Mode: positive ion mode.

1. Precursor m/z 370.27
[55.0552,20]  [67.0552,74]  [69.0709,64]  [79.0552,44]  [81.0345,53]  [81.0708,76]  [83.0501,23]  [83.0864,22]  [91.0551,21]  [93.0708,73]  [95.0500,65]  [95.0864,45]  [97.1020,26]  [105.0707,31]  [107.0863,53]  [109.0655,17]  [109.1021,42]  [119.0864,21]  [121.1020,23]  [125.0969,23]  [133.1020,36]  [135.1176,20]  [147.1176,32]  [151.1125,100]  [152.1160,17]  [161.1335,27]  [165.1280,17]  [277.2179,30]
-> Low-mass fragments fit 165.1280 C11H17O+, 161.1335 C12H17+, 151.1125 C10H15O+, 147.1176 C11H15+, 125.0969 C8H13O+, 119.0864 C9H11+, 109.1021 C8H13+, 109.0655 C7H9O+, 107.0863 C8H11+, 105.0707 C8H9+, 97.1020 C7H13+, 95.0864 C7H11+, 95.0500 C6H7O+, 93.0708 C7H9+, 91.0551 C7H7+, 83.0864 C6H11+, 83.0501 C5H7O+, 81.0708 C6H9+, 81.0345 C5H5O+, 79.0552 C6H7+, 69.0709 C5H9+. tR 5.6 min.

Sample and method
Organism or sample type: Euphorbiaceae
Instrument: Q-Exactive Plus
Preparation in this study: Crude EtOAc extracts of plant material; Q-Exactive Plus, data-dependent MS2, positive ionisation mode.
Sample metadata: setting: New Caledonia; material: plant crude extract; extract: ethyl acetate; method: Q-Exactive Plus, ddMS2, positive mode
Project: New Caledonian Euphorbiaceae part1
Tags: euphorbiaceae, new-caledonia
